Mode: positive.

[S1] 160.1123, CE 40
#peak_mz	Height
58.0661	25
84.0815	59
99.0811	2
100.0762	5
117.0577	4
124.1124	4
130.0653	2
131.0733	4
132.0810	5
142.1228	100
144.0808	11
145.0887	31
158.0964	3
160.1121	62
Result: Likely formula C11H13N ([M+H]+, ion C11H14N+). Estimated probability 0.84. The spectrum may be mixed. Retention time: 4.7 min.

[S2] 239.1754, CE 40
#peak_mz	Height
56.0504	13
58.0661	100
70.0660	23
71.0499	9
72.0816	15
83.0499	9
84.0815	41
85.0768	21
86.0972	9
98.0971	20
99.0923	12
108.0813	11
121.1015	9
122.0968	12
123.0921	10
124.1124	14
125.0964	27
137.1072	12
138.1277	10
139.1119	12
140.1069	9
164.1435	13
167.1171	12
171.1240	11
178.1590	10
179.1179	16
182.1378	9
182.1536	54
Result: Best ion formula, uncertain: C13H23N2O2+. This ion alone may not settle the call. Estimated probability 0.85. The spectrum may be mixed. Retention time: 4.7 min.

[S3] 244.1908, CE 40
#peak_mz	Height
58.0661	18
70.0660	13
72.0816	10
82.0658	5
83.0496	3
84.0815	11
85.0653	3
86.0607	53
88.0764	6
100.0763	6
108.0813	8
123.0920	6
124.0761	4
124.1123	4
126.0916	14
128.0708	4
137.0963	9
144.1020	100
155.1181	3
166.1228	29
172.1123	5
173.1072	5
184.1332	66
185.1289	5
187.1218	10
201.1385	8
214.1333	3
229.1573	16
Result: By mass alone: 86.0607 C4H8NO+, 84.0815 C5H10N+, 72.0816 C4H10N+, 70.0660 C4H8N+, 58.0661 C3H8N+. The spectrum may be mixed. Retention time: 4.7 min.

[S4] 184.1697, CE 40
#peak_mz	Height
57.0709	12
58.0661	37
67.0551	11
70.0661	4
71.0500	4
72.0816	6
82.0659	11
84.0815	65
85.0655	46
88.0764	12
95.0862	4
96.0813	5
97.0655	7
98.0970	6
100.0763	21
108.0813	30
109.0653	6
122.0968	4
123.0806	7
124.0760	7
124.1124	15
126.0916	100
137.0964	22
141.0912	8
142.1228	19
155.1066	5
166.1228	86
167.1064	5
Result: Best ion formula, uncertain: C11H22NO+. This spectrum alone may not be enough to confirm it. Estimated probability 0.67. The spectrum may be mixed. Retention time: 4.6 min.

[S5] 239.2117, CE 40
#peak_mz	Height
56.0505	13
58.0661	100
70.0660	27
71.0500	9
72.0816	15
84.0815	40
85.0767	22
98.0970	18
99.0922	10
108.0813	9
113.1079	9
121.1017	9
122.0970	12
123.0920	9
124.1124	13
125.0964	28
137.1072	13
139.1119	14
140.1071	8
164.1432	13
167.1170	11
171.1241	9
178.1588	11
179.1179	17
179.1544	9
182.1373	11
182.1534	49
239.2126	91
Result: Best ion formula, uncertain: C14H27N2O+. This spectrum alone may not be enough to confirm it. Estimated probability 0.72. The spectrum may be mixed. Retention time: 4.7 min.

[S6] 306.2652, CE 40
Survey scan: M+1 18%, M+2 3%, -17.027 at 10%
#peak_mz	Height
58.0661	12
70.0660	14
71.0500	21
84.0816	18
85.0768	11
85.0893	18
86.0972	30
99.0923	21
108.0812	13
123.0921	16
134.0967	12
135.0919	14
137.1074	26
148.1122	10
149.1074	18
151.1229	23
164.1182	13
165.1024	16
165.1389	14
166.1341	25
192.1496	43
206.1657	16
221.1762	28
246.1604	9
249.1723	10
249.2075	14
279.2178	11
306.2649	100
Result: By mass alone: 166.1341 C9H16N3+, 137.1074 C8H13N2+, 99.0923 C5H11N2+, 86.0972 C5H12N+, 71.0500 C4H7O+. Retention time: 4.6 min.

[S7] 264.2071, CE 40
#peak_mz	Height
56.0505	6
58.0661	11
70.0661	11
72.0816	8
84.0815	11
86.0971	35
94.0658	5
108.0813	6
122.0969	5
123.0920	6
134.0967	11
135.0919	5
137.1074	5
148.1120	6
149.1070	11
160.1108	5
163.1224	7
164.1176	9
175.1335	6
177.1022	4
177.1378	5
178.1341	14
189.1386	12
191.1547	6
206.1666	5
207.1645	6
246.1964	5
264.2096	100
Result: By mass alone: 86.0971 C5H12N+, 84.0815 C5H10N+, 72.0816 C4H10N+, 70.0661 C4H8N+, 58.0661 C3H8N+. The spectrum may be mixed. Retention time: 4.7 min.

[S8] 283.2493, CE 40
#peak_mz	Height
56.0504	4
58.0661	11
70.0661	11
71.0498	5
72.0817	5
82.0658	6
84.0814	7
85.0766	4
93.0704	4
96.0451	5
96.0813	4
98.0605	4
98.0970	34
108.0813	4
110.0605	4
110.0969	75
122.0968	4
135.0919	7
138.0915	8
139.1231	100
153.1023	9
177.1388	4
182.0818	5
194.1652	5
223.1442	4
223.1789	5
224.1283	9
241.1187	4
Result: By mass alone: 139.1231 C8H15N2+, 110.0969 C7H12N+, 98.0970 C6H12N+, 70.0661 C4H8N+, 58.0661 C3H8N+. Tentative formulas, best first: C15H31N4O+, score 0.46. The spectrum may be mixed. Retention time: 4.7 min.

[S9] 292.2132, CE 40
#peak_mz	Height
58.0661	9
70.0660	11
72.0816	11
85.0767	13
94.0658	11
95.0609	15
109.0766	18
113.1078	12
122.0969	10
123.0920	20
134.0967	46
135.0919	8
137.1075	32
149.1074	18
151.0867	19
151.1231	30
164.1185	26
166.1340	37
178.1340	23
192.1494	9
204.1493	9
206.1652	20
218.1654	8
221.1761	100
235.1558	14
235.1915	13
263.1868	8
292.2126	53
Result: By mass alone: 164.1185 C9H14N3+, 151.1231 C9H15N2+, 137.1075 C8H13N2+, 123.0920 C7H11N2+, 109.0766 C6H9N2+. The spectrum may be mixed. Retention time: 4.7 min.

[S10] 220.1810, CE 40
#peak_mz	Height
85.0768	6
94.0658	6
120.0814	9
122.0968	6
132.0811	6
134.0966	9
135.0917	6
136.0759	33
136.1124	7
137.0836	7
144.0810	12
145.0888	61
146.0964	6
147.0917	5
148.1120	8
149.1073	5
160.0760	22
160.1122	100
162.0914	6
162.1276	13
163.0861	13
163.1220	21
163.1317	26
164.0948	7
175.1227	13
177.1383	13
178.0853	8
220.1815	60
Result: The ion is C13H22N3+. This ion alone may not settle the call. The spectrum may be mixed. Retention time: 4.7 min.

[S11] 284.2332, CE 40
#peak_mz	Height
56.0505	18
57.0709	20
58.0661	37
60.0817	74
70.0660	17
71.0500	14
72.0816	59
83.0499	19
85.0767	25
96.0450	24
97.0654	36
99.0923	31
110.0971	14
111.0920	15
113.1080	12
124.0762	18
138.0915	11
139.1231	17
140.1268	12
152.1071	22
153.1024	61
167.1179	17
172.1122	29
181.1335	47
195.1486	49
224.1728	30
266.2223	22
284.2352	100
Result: By mass alone: 99.0923 C5H11N2+, 97.0654 C6H9O+, 72.0816 C4H10N+, 60.0817 C3H10N+, 58.0661 C3H8N+. The spectrum may be mixed. Retention time: 4.7 min.

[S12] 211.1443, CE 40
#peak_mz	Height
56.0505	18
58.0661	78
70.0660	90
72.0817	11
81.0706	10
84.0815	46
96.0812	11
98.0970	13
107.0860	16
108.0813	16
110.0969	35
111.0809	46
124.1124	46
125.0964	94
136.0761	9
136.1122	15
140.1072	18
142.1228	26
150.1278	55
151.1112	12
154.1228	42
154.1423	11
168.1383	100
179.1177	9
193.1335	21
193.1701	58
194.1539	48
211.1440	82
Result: Mass differences fit HNCO to 168.1383. Fragments: 168.1383 C10H18NO+, 150.1278 C10H16N+, 125.0964 C8H13O+, 111.0809 C7H11O+, 70.0660 C4H8N+, 58.0661 C3H8N+. Likely formula C11H18N2O2 ([M+H]+, ion C11H19N2O2+). Estimated probability 0.82. The spectrum may be mixed. Retention time: 4.7 min.
Candidates for C11H18N2O2 [M+H]+, with the chance of each: 3-methyl-N-(2-oxoazepan-3-yl)but-2-enamide, CC(C)=CC(=O)NC1CCCCNC1=O: 0.06; 1,6-diisocyanato-2,2,4-trimethylhexane, CC(CCN=C=O)CC(C)(C)CN=C=O: 0.04; 1,9-diisocyanatononane, O=C=NCCCCCCCCCN=C=O: 0.04; other: 0.86

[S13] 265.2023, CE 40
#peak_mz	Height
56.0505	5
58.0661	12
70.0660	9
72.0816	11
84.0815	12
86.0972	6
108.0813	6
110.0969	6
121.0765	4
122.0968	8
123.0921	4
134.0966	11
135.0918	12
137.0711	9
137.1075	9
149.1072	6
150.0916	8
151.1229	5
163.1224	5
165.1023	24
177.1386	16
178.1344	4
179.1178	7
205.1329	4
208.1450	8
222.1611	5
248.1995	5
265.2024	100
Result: By mass alone: 137.1075 C8H13N2+, 84.0815 C5H10N+, 72.0816 C4H10N+, 70.0660 C4H8N+, 58.0661 C3H8N+. The spectrum may be mixed. Retention time: 4.6 min.

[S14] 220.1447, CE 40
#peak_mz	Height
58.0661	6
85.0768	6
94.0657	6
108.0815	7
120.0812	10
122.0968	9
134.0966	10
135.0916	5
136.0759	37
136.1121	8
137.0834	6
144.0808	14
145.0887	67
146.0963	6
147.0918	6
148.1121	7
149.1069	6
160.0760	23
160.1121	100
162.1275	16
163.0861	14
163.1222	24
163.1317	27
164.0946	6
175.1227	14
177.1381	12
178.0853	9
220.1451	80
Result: Best ion formula, uncertain: C12H18N3O+. Estimated probability 0.58. The spectrum may be mixed. Retention time: 4.6 min.

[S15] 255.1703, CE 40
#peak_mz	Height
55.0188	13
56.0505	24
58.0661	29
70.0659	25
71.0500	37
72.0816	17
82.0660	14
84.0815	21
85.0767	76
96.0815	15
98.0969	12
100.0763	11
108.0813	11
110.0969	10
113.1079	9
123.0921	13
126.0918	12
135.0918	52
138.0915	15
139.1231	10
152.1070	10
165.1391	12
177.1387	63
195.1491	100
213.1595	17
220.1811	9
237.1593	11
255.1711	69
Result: Mass differences fit C2H4O2 to 195.1491. By mass alone: 85.0767 C4H9N2+, 84.0815 C5H10N+, 71.0500 C4H7O+, 70.0659 C4H8N+, 58.0661 C3H8N+. The spectrum may be mixed. Retention time: 4.7 min.

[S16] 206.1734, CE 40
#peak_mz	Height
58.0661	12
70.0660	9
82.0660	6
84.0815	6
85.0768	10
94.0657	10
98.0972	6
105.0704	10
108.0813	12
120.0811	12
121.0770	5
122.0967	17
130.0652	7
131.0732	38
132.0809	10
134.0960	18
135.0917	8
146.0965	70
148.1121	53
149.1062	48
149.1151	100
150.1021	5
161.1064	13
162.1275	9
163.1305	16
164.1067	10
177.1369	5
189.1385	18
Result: Not annotated. The spectrum may be mixed. Retention time: 4.7 min.

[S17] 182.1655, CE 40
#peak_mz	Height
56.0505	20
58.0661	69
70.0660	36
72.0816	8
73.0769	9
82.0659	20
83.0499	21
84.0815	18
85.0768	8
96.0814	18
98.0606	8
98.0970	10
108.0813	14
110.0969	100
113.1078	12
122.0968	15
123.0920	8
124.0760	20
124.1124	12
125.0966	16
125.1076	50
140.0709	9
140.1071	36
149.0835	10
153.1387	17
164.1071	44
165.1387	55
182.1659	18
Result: Mass differences fit NH3 to 165.1387. Main product ions: 165.1387 C10H17N2+, 110.0969 C7H12N+, 58.0661 C3H8N+. Likely formula C10H19N3 ([M+H]+, ion C10H20N3+). Estimated probability 0.70. The spectrum may be mixed. Retention time: 4.7 min.

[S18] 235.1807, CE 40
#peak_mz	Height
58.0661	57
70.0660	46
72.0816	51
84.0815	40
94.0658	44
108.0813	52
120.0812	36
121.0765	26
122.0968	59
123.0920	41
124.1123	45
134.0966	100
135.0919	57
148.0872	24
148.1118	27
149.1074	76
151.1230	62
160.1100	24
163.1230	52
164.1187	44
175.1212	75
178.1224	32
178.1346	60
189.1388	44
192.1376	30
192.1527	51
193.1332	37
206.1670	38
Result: Mass differences fit C2H6O to 189.1388. By mass alone: 124.1123 C8H14N+, 108.0813 C7H10N+, 72.0816 C4H10N+, 70.0660 C4H8N+, 58.0661 C3H8N+. The spectrum may be mixed. Retention time: 4.7 min.

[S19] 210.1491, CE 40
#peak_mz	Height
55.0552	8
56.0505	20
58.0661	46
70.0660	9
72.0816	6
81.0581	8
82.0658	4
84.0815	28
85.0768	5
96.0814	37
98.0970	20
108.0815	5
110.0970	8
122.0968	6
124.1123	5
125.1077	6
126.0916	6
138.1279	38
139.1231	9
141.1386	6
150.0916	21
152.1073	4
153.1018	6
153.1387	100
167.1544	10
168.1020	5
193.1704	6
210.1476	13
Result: Best ion formula, uncertain: C12H20NO2+. This spectrum alone may not be enough to confirm it. Estimated probability 0.80. The spectrum may be mixed. Retention time: 4.7 min.

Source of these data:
Organism or sample type: Mus musculus
Mass spectrometer: Thermo Q Exactive Plus Orbitrap
Method: positive ion mode, reversed phase C18
Material: heart
Genotype: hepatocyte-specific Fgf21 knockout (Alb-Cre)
Treatment: transverse aortic constriction
Time: 8 weeks post-surgery
Sample metadata: sample source: Heart
Project: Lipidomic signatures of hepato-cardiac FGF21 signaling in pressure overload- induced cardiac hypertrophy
